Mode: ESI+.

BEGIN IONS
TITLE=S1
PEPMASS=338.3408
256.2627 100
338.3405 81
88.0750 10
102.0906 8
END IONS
Likely N-cyclohexylhexadecanamide, CCCCCCCCCCCCCCCC(=O)NC1CCCCC1 or a close isomer (C22H43NO, [M+H]+). Likely class: Fatty Acyls. Confidence 0.74. RT 17.5 min.
Candidates for C22H43NO [M+H]+, with the chance of each: N-cyclohexylhexadecanamide, CCCCCCCCCCCCCCCC(=O)NC1CCCCC1, p=74% | something else, p=26%
Peak formulas, by exact mass: 88.0750 = C4H10NO+ | 102.0906 = C5H12NO+ | 256.2627 = C16H34NO+ (C6H10 lost) | 338.3405 = precursor

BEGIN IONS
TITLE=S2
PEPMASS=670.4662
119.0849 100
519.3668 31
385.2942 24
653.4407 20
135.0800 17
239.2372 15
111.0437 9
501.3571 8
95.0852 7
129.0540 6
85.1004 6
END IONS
Best ion formula, uncertain: C40H64NO7+. Confidence 0.70. RT 19.1 min.
Candidates for C40H60O7 [M+NH4]+, with the chance of each: CCCCCCCCCCCCCCCC(=O)OCC(O)C1OC(c2ccc(C)c(C)c2)OC2COC(c3ccc(C)c(C)c3)OC21 (in silico), p=11% | CCCCCCCCCCCCCCCC(=O)OC(CO)C1OC(c2ccc(C)c(C)c2)OC2COC(c3ccc(C)c(C)c3)OC21 (in silico), p=3% | something else, p=86%
Peak formulas, by exact mass: 85.1004 = C6H13+ | 95.0852 = C7H11+ | 111.0437 = C6H7O2+ | 119.0849 = C9H11+ | 129.0540 = C6H9O3+ | 135.0800 = C9H11O+ | 239.2372 = C16H31O+ | 385.2942 = C22H41O5+ | 501.3571 = C31H49O5+ (C9H15NO2 lost) | 519.3668 = C31H51O6+ (C9H13NO lost) | 653.4407 = C40H61O7+ (NH3 lost)

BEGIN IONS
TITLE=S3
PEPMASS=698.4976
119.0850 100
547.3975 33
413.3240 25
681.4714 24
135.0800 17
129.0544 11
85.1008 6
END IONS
Best ion formula, uncertain: C42H68NO7+. Confidence 0.64. RT 19.9 min.
Candidates for C42H64O7 [M+NH4]+, with the chance of each: CCCCCCCCCCCCCCCCCC(=O)OCC(O)C1OC(c2ccc(C)c(C)c2)OC2COC(c3ccc(C)c(C)c3)OC21, p=33% | something else, p=67%
Peak formulas, by exact mass: 85.1008 = C6H13+ | 119.0850 = C9H11+ | 129.0544 = C6H9O3+ | 135.0800 = C9H11O+ | 413.3240 = C24H45O5+ | 547.3975 = C33H55O6+ (C9H13NO lost) | 681.4714 = C42H65O7+ (NH3 lost)

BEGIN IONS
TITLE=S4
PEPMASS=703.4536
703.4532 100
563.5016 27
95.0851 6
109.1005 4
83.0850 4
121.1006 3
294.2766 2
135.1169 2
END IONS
Best ion formula, uncertain: C42H64NaO7+. Another ion of the same compound would help confirm this. RT 19.9 min.

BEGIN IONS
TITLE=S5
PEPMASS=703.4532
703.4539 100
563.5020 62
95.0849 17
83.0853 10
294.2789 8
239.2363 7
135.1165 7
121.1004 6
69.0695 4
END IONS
Best ion formula, uncertain: C42H64NaO7+. Another ion of the same compound would help confirm this. RT 19.9 min.

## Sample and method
Organism: Burkholderia cenocepacia
MS platform: impact II
Run details: medium: LB; treatment: vehicle (DMSO); strain: K56-2; extract: C18 solid-phase extraction; time: 24 h
Dataset: Burkholderia trimethoprim SCFM2vsLB
